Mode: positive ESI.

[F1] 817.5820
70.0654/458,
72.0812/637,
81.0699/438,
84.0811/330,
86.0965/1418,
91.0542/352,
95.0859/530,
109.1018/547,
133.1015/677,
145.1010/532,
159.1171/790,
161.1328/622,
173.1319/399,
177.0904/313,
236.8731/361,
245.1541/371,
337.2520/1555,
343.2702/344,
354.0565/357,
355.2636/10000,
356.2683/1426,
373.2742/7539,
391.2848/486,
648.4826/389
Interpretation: Fragments with one fitting formula: 161.1328 C12H17+, 159.1171 C12H15+, 145.1010 C11H13+, 133.1015 C10H13+, 109.1018 C8H13+, 95.0859 C7H11+, 86.0965 C5H12N+, 72.0812 C4H10N+. No formula scored well. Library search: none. It comes off at 135 s.

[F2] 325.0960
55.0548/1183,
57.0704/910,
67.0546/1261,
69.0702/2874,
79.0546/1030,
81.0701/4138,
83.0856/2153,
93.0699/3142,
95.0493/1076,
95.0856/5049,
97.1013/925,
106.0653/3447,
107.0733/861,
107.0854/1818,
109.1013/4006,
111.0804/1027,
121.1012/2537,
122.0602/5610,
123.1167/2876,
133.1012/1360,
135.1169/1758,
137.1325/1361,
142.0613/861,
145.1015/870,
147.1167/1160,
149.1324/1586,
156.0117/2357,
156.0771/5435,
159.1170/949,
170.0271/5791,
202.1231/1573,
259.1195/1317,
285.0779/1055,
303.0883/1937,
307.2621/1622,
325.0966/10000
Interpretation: C13H17N4O4S+; most likely C13H16N4O4S as [M+H]+. No structure assigned. Class: Benzene and substituted derivatives. A better scan would help confirm this. It comes off at 134 s.
Peak assignments: m/z 325.0966 C13H17N4O4S+ precursor; m/z 285.0779 C11H15N3O4S+•; m/z 259.1195 C13H15N4O2+ (H2O2S lost); m/z 170.0271 C7H8NO2S+; m/z 156.0771 C6H10N3O2+; m/z 156.0117 C6H6NO2S+; m/z 149.1324 C11H17+; m/z 147.1167 C11H15+; m/z 145.1015 C11H13+; m/z 142.0613 C5H8N3O2+; m/z 137.1325 C10H17+; m/z 135.1169 C10H15+; m/z 133.1012 C10H13+; m/z 123.1167 C9H15+; m/z 122.0602 C7H8NO+; m/z 121.1012 C9H13+; m/z 111.0804 C7H11O+; m/z 109.1013 C8H13+; m/z 107.0854 C8H11+; m/z 107.0733 C7H9N+•; m/z 106.0653 C7H8N+; m/z 97.1013 C7H13+; m/z 95.0856 C7H11+; m/z 95.0493 C6H7O+; m/z 93.0699 C7H9+; m/z 83.0856 C6H11+; m/z 81.0701 C6H9+; m/z 79.0546 C6H7+; m/z 69.0702 C5H9+; m/z 67.0546 C5H7+; m/z 57.0704 C4H9+; m/z 55.0548 C4H7+

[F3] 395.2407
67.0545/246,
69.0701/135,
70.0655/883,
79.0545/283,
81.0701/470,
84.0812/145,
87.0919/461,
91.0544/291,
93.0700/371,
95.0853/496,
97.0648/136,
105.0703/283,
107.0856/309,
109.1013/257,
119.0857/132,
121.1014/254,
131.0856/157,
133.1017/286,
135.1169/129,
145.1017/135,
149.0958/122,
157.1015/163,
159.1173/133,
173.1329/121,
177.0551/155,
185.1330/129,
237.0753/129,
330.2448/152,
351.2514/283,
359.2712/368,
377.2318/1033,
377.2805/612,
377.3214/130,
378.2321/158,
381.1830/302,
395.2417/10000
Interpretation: Losses from the precursor: H2O to 377.2318, CO2 to 351.2514. Fragments with one fitting formula: 173.1329 C13H17+, 159.1173 C12H15+, 157.1015 C12H13+, 145.1017 C11H13+, 135.1169 C10H15+, 133.1017 C10H13+, 131.0856 C10H11+, 121.1014 C9H13+, 119.0857 C9H11+, 109.1013 C8H13+, 107.0856 C8H11+, 105.0703 C8H9+, 97.0648 C6H9O+, 95.0853 C7H11+, 93.0700 C7H9+, 91.0544 C7H7+, 87.0919 C4H11N2+, 84.0812 C5H10N+, 81.0701 C6H9+, 79.0545 C6H7+, 70.0655 C4H8N+, 69.0701 C5H9+, 67.0545 C5H7+. Possible markers: 91.0544 (benzyl or tropylium), 70.0655 (proline immonium). No formula scored well. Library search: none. It comes off at 132 s.

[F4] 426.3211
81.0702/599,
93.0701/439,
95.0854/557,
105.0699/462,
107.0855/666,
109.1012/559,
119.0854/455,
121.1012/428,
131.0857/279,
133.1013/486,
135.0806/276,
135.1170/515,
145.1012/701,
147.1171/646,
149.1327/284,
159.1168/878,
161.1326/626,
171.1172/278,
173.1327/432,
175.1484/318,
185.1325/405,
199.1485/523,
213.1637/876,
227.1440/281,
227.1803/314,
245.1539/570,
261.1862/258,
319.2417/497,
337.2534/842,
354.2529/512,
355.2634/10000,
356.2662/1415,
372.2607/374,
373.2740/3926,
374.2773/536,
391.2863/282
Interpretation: Likely Muricholic acid, CC(CCC(=O)O)C1CCC2C3C(O)C(O)C4CC(O)CCC4(C)C3CCC12C (C24H40O5, [M+NH4]+). Class: Steroids and steroid derivatives. It comes off at 135 s.
Peak assignments: m/z 373.2740 C24H37O3+ (2 H2O + NH3 lost); m/z 355.2634 C24H35O2+ (H9NO3 lost); m/z 337.2534 C24H33O+ (H11NO4 lost); m/z 213.1637 C16H21+; m/z 199.1485 C15H19+; m/z 185.1325 C14H17+; m/z 173.1327 C13H17+; m/z 161.1326 C12H17+; m/z 159.1168 C12H15+; m/z 147.1171 C11H15+; m/z 145.1012 C11H13+; m/z 135.1170 C10H15+; m/z 133.1013 C10H13+; m/z 121.1012 C9H13+; m/z 119.0854 C9H11+; m/z 109.1012 C8H13+; m/z 107.0855 C8H11+; m/z 105.0699 C8H9+; m/z 95.0854 C7H11+; m/z 93.0701 C7H9+; m/z 81.0702 C6H9+
Possible structures for C24H40O5 [M+NH4]+ (probability): Muricholic acid, CC(CCC(=O)O)C1CCC2C3C(O)C(O)C4CC(O)CCC4(C)C3CCC12C 0.72; CC(CCC(=O)O)C1CCC2C3C(O)CC4CC(O)CCC4(C)C3C(O)CC12C 0.05; something else 0.23

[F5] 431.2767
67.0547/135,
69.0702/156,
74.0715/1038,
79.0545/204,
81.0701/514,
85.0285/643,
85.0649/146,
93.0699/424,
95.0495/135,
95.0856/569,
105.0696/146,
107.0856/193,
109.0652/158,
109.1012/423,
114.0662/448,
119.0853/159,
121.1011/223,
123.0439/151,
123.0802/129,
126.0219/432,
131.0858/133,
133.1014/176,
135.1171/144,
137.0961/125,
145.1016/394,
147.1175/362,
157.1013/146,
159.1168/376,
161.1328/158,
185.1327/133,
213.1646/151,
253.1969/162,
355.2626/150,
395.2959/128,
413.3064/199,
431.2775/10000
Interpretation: Fragments with one fitting formula: 161.1328 C12H17+, 159.1168 C12H15+, 157.1013 C12H13+, 147.1175 C11H15+, 145.1016 C11H13+, 137.0961 C9H13O+, 135.1171 C10H15+, 133.1014 C10H13+, 131.0858 C10H11+, 121.1011 C9H13+, 119.0853 C9H11+, 114.0662 C4H8N3O+, 109.1012 C8H13+, 109.0652 C7H9O+, 107.0856 C8H11+, 105.0696 C8H9+, 95.0856 C7H11+, 95.0495 C6H7O+, 93.0699 C7H9+, 85.0649 C5H9O+, 85.0285 C4H5O2+, 81.0701 C6H9+, 79.0545 C6H7+, 74.0715 C2H8N3+, 69.0702 C5H9+, 67.0547 C5H7+. Candidate ion formulas, none certain: C22H35N6O3+, score 0.11. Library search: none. It comes off at 135 s.

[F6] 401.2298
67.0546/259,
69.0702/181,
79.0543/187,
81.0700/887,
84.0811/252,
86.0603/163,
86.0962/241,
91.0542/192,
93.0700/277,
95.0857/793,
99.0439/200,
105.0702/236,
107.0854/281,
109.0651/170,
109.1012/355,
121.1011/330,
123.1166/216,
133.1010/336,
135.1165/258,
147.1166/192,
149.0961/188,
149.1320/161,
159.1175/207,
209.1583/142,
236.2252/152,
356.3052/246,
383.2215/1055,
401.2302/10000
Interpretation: Fragments with one fitting formula: 159.1175 C12H15+, 149.1320 C11H17+, 149.0961 C10H13O+, 147.1166 C11H15+, 135.1165 C10H15+, 133.1010 C10H13+, 123.1166 C9H15+, 121.1011 C9H13+, 109.1012 C8H13+, 109.0651 C7H9O+, 107.0854 C8H11+, 105.0702 C8H9+, 95.0857 C7H11+, 93.0700 C7H9+, 91.0542 C7H7+, 86.0962 C5H12N+, 86.0603 C4H8NO+, 84.0811 C5H10N+, 81.0700 C6H9+, 79.0543 C6H7+, 69.0702 C5H9+, 67.0546 C5H7+. Possible markers: 91.0542 (benzyl or tropylium), 86.0962 (leucine or isoleucine immonium), 84.0811 (lysine or pipecolate immonium). No formula scored well. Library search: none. It comes off at 136 s.

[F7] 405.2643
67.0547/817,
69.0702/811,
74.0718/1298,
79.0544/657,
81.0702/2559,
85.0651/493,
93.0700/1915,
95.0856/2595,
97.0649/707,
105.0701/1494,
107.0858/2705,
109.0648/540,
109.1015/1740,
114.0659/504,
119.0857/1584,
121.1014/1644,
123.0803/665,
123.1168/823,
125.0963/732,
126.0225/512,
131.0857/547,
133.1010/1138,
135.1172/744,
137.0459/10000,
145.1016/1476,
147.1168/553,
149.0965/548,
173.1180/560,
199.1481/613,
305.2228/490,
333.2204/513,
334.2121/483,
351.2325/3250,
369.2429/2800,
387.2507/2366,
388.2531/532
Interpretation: Candidate ion formulas, none certain: C25H33N4O+, score 0.61. Top candidate: [M+H]+ of C25H32N4O. If C25H33N4O+: fragment formulas: 199.1481 C15H19+, 149.0965 C10H13O+, 147.1168 C11H15+, 145.1016 C11H13+, 137.0459 C5H5N4O+, 135.1172 C10H15+, 133.1010 C10H13+, 131.0857 C10H11+, 125.0963 C8H13O+, 123.1168 C9H15+, 123.0803 C8H11O+, 121.1014 C9H13+, 119.0857 C9H11+, 114.0659 C4H8N3O+, 109.1015 C8H13+, 109.0648 C7H9O+, 107.0858 C8H11+, 105.0701 C8H9+, 97.0649 C6H9O+, 95.0856 C7H11+, 93.0700 C7H9+, 85.0651 C5H9O+, 81.0702 C6H9+, 79.0544 C6H7+, 69.0702 C5H9+, 67.0547 C5H7+. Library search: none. It comes off at 133 s.

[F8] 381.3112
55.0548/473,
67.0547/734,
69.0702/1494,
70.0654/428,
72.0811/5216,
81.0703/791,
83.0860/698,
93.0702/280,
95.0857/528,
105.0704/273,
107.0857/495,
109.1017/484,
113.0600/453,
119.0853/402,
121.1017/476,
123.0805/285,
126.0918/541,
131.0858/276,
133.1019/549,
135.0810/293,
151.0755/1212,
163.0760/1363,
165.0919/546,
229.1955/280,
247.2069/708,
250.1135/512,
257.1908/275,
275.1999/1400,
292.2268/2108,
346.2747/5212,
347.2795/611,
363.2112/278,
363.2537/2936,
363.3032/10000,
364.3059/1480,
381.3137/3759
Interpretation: C22H41N2O3+; most likely C22H40N2O3 as [M+H]+. No structure assigned. It comes off at 135 s.
Peak assignments: m/z 381.3137 C22H41N2O3+ precursor; m/z 346.2747 C22H36NO2+ (H2O + NH3 lost); m/z 292.2268 C18H30NO2+ (C4H11NO lost); m/z 247.2069 C17H27O+; m/z 165.0919 C10H13O2+; m/z 163.0760 C10H11O2+; m/z 151.0755 C9H11O2+; m/z 133.1019 C10H13+; m/z 126.0918 C7H12NO+; m/z 121.1017 C9H13+; m/z 119.0853 C9H11+; m/z 113.0600 C6H9O2+; m/z 109.1017 C8H13+; m/z 107.0857 C8H11+; m/z 95.0857 C7H11+; m/z 83.0860 C6H11+; m/z 81.0703 C6H9+; m/z 72.0811 C4H10N+; m/z 70.0654 C4H8N+; m/z 69.0702 C5H9+; m/z 67.0547 C5H7+; m/z 55.0548 C4H7+
